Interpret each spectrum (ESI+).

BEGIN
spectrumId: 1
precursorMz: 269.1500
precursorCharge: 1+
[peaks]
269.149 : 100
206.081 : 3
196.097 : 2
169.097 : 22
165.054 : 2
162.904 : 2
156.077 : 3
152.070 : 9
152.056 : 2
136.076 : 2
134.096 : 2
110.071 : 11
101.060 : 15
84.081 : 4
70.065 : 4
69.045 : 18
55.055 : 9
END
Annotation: Low-mass fragments fit 169.097 C8H13N2O2+, 152.070 C8H10NO2+, 136.076 C8H10NO+, 134.096 C9H12N+, 110.071 C5H8N3+, 101.060 C5H9O2+, 84.081 C5H10N+, 70.065 C4H8N+, 69.045 C3H5N2+, 55.055 C4H7+. Often a marker: 110.071 (histidine immonium), 84.081 (lysine or pipecolate immonium), 70.065 (proline immonium); isomers are possible. Ranked ion formulas (unconfirmed): C13H21N2O4+ 0.20. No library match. It comes off at 0.5 min.

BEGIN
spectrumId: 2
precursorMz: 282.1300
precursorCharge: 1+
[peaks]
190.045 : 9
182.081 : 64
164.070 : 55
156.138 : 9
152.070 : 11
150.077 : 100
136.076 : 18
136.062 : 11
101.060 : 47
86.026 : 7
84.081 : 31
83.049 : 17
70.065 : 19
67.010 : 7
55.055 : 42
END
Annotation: Low-mass fragments fit 156.138 C9H18NO+, 150.077 C6H8N5+, 136.062 C5H6N5+, 101.060 C5H9O2+, 84.081 C5H10N+, 83.049 C5H7O+, 70.065 C4H8N+, 55.055 C4H7+. Often a marker: 84.081 (lysine or pipecolate immonium), 70.065 (proline immonium); isomers are possible. No confident formula. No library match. It comes off at 0.5 min.

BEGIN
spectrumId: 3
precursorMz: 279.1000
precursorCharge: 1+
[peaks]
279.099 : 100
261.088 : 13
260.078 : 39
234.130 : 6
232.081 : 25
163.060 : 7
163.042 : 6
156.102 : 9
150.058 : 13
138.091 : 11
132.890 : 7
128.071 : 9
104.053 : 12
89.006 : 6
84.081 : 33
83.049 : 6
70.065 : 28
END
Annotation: Mass differences fit C5H7NO3 to 150.058. Low-mass fragments fit 156.102 C8H14NO2+, 138.091 C8H12NO+, 128.071 C6H10NO2+, 84.081 C5H10N+, 83.049 C5H7O+, 70.065 C4H8N+. Often a marker: 84.081 (lysine or pipecolate immonium), 70.065 (proline immonium); isomers are possible. No confident formula. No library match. It comes off at 0.5 min.

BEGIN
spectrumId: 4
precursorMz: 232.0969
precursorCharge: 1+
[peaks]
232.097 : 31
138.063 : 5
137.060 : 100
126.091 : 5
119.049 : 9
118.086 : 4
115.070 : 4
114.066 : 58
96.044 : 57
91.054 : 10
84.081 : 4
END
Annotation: Best ion formula, uncertain: C13H14NO3+. Estimated probability 0.58. It comes off at 0.5 min.
Assigned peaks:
  84.081 C5H10N+
  91.054 C7H7+
  96.044 C5H6NO+
  119.049 C8H7O+
  137.060 C8H9O2+ (C5H5NO lost)
  232.097 C13H14NO3+ precursor
Possible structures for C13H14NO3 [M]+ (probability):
  Oc1ccc[n+](CCc2ccc(O)c(O)c2)c1 (in silico), p=18%
  none of these, p=82%

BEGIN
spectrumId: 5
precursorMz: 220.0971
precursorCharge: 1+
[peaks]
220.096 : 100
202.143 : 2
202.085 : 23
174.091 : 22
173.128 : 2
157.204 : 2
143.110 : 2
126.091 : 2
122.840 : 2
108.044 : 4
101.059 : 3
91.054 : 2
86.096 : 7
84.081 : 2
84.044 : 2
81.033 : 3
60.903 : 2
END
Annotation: Best ion formula, uncertain: C12H14NO3+. It comes off at 0.5 min.

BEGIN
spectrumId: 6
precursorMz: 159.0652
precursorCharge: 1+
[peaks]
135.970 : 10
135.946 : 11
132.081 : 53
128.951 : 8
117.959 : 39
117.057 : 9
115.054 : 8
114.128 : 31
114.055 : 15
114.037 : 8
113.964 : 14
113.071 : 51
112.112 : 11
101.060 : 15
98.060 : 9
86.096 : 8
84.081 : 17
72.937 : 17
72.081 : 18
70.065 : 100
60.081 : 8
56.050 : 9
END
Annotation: Low-mass fragments fit 114.055 C5H8NO2+, 113.071 C5H9N2O+, 101.060 C5H9O2+, 98.060 C5H8NO+, 56.050 C3H6N+. No confident formula. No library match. It comes off at 0.5 min.

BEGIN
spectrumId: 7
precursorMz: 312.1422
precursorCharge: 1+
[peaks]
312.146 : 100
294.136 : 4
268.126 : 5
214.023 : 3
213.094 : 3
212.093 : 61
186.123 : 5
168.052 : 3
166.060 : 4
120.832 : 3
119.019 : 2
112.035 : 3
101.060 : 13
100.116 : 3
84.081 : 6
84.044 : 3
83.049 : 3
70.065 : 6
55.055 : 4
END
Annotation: Low-mass fragments fit 101.060 C5H9O2+, 84.081 C5H10N+, 84.044 C4H6NO+, 83.049 C5H7O+, 70.065 C4H8N+, 55.055 C4H7+. No confident formula. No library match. It comes off at 0.5 min.

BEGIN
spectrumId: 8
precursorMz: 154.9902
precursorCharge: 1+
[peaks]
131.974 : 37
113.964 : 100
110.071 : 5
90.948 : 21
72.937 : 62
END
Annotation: Likely inorganic or metal-containing ion. Estimated probability 0.80. It comes off at 0.5 min.

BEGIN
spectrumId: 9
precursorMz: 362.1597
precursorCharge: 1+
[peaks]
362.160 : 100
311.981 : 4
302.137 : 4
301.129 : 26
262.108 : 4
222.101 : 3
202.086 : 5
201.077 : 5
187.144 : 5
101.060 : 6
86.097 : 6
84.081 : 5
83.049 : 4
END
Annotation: Low-mass fragments fit 101.060 C5H9O2+, 86.097 C5H12N+, 84.081 C5H10N+, 83.049 C5H7O+. Often a marker: 86.097 (leucine or isoleucine immonium), 84.081 (lysine or pipecolate immonium); isomers are possible. No confident formula. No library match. It comes off at 0.5 min.

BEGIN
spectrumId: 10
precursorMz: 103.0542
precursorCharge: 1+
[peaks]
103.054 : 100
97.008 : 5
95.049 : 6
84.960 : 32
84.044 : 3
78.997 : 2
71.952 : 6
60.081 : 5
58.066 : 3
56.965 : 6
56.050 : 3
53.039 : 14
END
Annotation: Composition C8H7+; not identified further. This scan alone may not settle the call. It comes off at 0.5 min.

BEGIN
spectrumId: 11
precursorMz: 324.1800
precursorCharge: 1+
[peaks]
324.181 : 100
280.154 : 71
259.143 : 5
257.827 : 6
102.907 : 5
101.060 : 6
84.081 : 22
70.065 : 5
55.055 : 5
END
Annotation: Ranked ion formulas (unconfirmed): C17H26NO5+ 0.83. Assuming C17H26NO5+: peaks explained: 280.154 C15H22NO4+, 101.060 C5H9O2+, 84.081 C5H10N+, 70.065 C4H8N+, 55.055 C4H7+. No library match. It comes off at 0.5 min.

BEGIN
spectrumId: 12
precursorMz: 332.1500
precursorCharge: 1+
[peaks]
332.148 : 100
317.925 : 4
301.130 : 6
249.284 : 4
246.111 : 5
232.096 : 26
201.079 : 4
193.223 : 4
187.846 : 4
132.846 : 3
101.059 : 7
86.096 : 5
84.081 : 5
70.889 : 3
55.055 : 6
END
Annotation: Best ion formula, uncertain: C18H22NO5+. This scan alone may not settle the call. Estimated probability 0.72. It comes off at 0.5 min.
Assigned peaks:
  55.055 C4H7+
  84.081 C5H10N+
  86.096 C5H12N+
  101.059 C5H9O2+
  201.079 C12H11NO2+•
  232.096 C13H14NO3+
  301.130 C17H19NO4+•
  332.148 C18H22NO5+ precursor
Possible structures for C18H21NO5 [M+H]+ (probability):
  Undulatine, COc1c2c(cc3c1OCO3)C13CCN(C2)C1CC(OC)C1OC13, p=21%
  none of these, p=79%

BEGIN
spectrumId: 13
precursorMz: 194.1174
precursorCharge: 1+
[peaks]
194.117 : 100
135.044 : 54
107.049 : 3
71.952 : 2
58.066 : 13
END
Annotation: Tentatively (4-carboxyphenyl)methyl-trimethylazanium, C[N+](C)(C)Cc1ccc(C(=O)O)cc1 (C11H16NO2, [M]+). Estimated probability 0.58. It comes off at 0.6 min.
Assigned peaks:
  58.066 C3H8N+
  107.049 C7H7O+ (C4H9NO lost)
  135.044 C8H7O2+ (C3H9N lost)
  194.117 C11H16NO2+ precursor
Possible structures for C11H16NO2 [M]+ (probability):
  (4-carboxyphenyl)methyl-trimethylazanium, C[N+](C)(C)Cc1ccc(C(=O)O)cc1, p=58%
  (3-carboxyphenyl)methyl-trimethylazanium, C[N+](C)(C)Cc1cccc(C(=O)O)c1, p=6%
  none of these, p=36%

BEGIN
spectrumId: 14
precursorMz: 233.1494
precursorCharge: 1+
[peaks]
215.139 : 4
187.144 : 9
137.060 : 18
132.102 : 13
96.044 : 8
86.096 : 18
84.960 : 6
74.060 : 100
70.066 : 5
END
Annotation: Ion C10H21N2O4+, likely [M+H]+ of C10H20N2O4; structure open. Class: Carboxylic acids and derivatives. Estimated probability 0.96. It comes off at 0.6 min.
Assigned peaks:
  70.066 C4H8N+
  74.060 C3H8NO+
  86.096 C5H12N+
  96.044 C5H6NO+
  132.102 C6H14NO2+
  137.060 C8H9O2+ (C2H12N2O2 lost)
  187.144 C9H19N2O2+ (CH2O2 lost)
  215.139 C10H19N2O3+ (H2O lost)
Possible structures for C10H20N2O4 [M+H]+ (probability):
  Threonylleucine, CC(C)CC(NC(=O)C(N)C(C)O)C(=O)O, p=30%
  Thr-Ile, CCC(C)C(NC(=O)C(N)C(C)O)C(=O)O, p=10%
  none of these, p=60%

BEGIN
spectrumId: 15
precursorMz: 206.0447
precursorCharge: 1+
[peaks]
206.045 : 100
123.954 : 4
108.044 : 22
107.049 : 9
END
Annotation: Ion C10H8NO4+, likely [M+H]+ of C10H7NO4; structure open. This scan alone may not settle the call. Estimated probability 0.71. It comes off at 0.6 min.
Assigned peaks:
  107.049 C7H7O+ (C3HNO3 lost)
  108.044 C6H6NO+ (C4H2O3 lost)
  206.045 C10H8NO4+ precursor
Possible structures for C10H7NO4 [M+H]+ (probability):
  xanthurenic acid, O=C(O)c1cc(O)c2cccc(O)c2n1, p=19%
  6-hydroxykynurenic acid, O=C(O)c1cc(=O)c2cc(O)ccc2[nH]1, p=5%
  (8-hydroxy-4-oxo-1H-quinolin-2-yl) formate, O=COc1cc(=O)c2cccc(O)c2[nH]1, p=5%
  none of these, p=71%

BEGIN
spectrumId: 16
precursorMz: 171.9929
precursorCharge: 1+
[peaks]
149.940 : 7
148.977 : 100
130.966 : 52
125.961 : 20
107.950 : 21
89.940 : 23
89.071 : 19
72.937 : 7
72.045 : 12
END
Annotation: Likely inorganic or metal-containing ion. Estimated probability 0.80. It comes off at 0.6 min.

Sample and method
Organism or sample type: Rattus
Instrument: Q Exactive
Preparation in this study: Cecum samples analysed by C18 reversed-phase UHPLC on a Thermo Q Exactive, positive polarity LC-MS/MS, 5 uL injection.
Material: cecum
Method: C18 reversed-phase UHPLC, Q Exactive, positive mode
Title: SEED - Rat Cecum
